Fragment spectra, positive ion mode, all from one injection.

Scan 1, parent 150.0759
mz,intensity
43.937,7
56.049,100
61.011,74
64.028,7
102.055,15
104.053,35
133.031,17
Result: C5H12NO4+; most likely C5H11NO4 as [M+H]+. No structure assigned. Much of the strong signal is not assigned to this ion. The spectrum may be mixed. RT = 18.3 min Collision energy 50.

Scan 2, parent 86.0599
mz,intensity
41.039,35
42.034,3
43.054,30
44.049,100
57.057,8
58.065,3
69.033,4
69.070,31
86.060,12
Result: C4H8NO+; most likely C4H7NO as [M+H]+. No structure assigned. The spectrum may be mixed. RT = 18.3 min Collision energy 50.
Structure candidates for C4H7NO [M+H]+, most likely first: pyrrolidin-3-one, O=C1CCNC1: 10%; 2-methylazetidin-3-one, CC1NCC1=O: 3%; not listed: 87%
Peak formulas, by exact mass: 86.060 C4H8NO+ (precursor); 69.033 C4H5O+ (NH3 lost); 44.049 C2H6N+ (C2H2O lost); 43.054 C3H7+ (HNCO lost); 41.039 C3H5+ (CH3NO lost)

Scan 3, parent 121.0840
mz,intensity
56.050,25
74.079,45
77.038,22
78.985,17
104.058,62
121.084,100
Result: The ion is C8H10N+. The selected precursor is its M+1 isotope peak. The spectrum may be mixed. RT = 18.3 min Collision energy 50.

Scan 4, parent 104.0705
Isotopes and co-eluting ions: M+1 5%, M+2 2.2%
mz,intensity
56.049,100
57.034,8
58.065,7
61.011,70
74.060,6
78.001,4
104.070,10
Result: C4H10NO2+; most likely C4H9NO2 as [M+H]+. No structure assigned. RT = 18.3 min Collision energy 50.
Structure candidates for C4H9NO2 [M+H]+, most likely first: (3-aminooxetan-3-yl)methanol, NC1(CO)COC1: 11%; not listed: 89%
Peak formulas, by exact mass: 104.070 C4H10NO2+ (precursor); 74.060 C3H8NO+ (CH2O lost); 58.065 C3H8N+ (CH2O2 lost); 57.034 C3H5O+ (CH5NO lost); 56.049 C3H6N+ (CH4O2 lost)

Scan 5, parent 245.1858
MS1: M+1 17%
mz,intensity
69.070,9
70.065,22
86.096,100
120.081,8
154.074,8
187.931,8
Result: [M+H]+ of C12H24N2O3; a weak lead is H-Leu-Ile-OH, CCC(C)C(NC(=O)C(N)CC(C)C)C(=O)O or something close to it. Class: Carboxylic acids and derivatives. RT = 18.3 min Collision energy 50.
Peak formulas, by exact mass: 120.081 C8H10N+; 86.096 C5H12N+; 70.065 C4H8N+; 69.070 C5H9+

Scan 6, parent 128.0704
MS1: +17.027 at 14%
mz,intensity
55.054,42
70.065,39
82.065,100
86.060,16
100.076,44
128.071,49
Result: C6H10NO2+; most likely C6H9NO2 as [M+H]+. No structure assigned. RT = 18.3 min Collision energy 50.
Peak formulas, by exact mass: 128.071 C6H10NO2+ (precursor); 100.076 C5H10NO+ (CO lost); 86.060 C4H8NO+ (C2H2O lost); 82.065 C5H8N+ (CH2O2 lost); 70.065 C4H8N+ (C2H2O2 lost); 55.054 C4H7+ (C2H3NO2 lost)

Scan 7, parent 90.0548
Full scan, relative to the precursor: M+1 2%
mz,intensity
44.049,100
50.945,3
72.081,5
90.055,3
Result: C3H8NO2+; most likely C3H7NO2 as [M+H]+. No structure assigned. RT = 18.3 min Collision energy 50.
Structure candidates for C3H7NO2 [M+H]+, most likely first: Alanine, CC(N)C(=O)O: 30%; not listed: 70%
Peak formulas, by exact mass: 90.055 C3H8NO2+ (precursor); 44.049 C2H6N+ (CH2O2 lost)

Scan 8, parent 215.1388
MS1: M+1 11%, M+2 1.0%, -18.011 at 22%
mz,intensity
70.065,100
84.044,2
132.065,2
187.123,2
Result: C10H19N2O3+; most likely C10H18N2O3 as [M+H]+. No structure assigned. Class: Carboxylic acids and derivatives. RT = 18.3 min Collision energy 50.
Structure candidates for C10H18N2O3 [M+H]+, most likely first: H-Pro-Val-OH, CC(C)C(NC(=O)C1CCCN1)C(=O)O: 23%; Valylproline, CC(C)C(N)C(=O)N1CCCC1C(=O)O: 3%; not listed: 74%
Peak formulas, by exact mass: 70.065 C4H8N+

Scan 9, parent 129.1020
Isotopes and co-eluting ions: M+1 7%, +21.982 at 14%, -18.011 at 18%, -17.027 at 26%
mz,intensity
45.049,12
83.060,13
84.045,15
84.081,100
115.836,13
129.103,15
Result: C6H13N2O+; most likely C6H12N2O as [M+H]+. No structure assigned. RT = 18.3 min Collision energy 50.
Structure candidates for C6H12N2O [M+H]+, most likely first: NC1CCCCNC1=O: 35%; not listed: 65%
Peak formulas, by exact mass: 129.103 C6H13N2O+ (precursor); 84.081 C5H10N+ (CH3NO lost); 84.045 C4H6NO+ (C2H7N lost); 83.060 C4H7N2+ (C2H6O lost)

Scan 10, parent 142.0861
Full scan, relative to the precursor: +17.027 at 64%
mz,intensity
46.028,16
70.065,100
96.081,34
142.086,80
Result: C7H12NO2+; most likely C7H11NO2 as [M+H]+. No structure assigned. RT = 18.3 min Collision energy 50.
Peak formulas, by exact mass: 142.086 C7H12NO2+ (precursor); 96.081 C6H10N+ (CH2O2 lost); 70.065 C4H8N+ (C3H4O2 lost); 46.028 CH4NO+ (C6H8O lost)

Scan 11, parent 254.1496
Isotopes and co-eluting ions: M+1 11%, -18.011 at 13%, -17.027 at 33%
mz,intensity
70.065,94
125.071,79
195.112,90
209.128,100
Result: Ion formula probably C12H20N3O3+. RT = 18.3 min Collision energy 50.
Peak formulas, by exact mass: 209.128 C11H17N2O2+ (CH3NO lost); 195.112 C10H15N2O2+ (C2H5NO lost); 125.071 C6H9N2O+; 70.065 C4H8N+

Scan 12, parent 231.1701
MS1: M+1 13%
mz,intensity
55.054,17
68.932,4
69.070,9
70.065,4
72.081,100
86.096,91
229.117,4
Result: [M+H]+ of C11H22N2O3; a weak lead is ValylIsoleucine, CCC(C)C(NC(=O)C(N)C(C)C)C(=O)O or something close to it. Class: Carboxylic acids and derivatives. RT = 18.3 min Collision energy 50.
Peak formulas, by exact mass: 86.096 C5H12N+; 72.081 C4H10N+; 70.065 C4H8N+; 69.070 C5H9+; 55.054 C4H7+

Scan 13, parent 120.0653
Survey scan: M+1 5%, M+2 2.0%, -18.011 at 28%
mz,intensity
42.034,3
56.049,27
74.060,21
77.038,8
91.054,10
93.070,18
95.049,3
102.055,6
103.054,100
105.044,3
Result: The ion is C4H10NO3+. RT = 18.3 min Collision energy 50.

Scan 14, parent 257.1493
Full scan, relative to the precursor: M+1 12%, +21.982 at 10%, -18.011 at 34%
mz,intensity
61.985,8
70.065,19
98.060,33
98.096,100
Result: C12H21N2O4+; most likely C12H20N2O4 as [M+H]+. No structure assigned. Class: Carboxylic acids and derivatives. RT = 18.3 min Collision energy 50.
Structure candidates for C12H20N2O4 [M+H]+, most likely first: CCC(C)C(NC(=O)CN1CCCC1=O)C(=O)O: 10%; CC(C)CC(NC(=O)C1CCCN1C=O)C(=O)O (in silico): 6%; CCC(C)C(NC(=O)C1CCCN1C=O)C(=O)O (in silico): 5%; CC(C)CC(NC(=O)CN1CCCC1=O)C(=O)O: 3%; not listed: 76%
Peak formulas, by exact mass: 98.096 C6H12N+; 98.060 C5H8NO+; 70.065 C4H8N+

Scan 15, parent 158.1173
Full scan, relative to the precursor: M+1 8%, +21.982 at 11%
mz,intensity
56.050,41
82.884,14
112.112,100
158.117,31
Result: C8H16NO2+; most likely C8H15NO2 as [M+H]+. No structure assigned. Class: Carboxylic acids and derivatives. RT = 18.3 min Collision energy 50.
Peak formulas, by exact mass: 158.117 C8H16NO2+ (precursor); 112.112 C7H14N+ (CH2O2 lost); 56.050 C3H6N+

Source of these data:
Sample origin: Escherichia coli
Acquired on: Thermo Orbitrap Exploris 240
Strain: clinical isolate
Dose: 4x MIC
Material: culture supernatant
Time: 4 h
Dataset: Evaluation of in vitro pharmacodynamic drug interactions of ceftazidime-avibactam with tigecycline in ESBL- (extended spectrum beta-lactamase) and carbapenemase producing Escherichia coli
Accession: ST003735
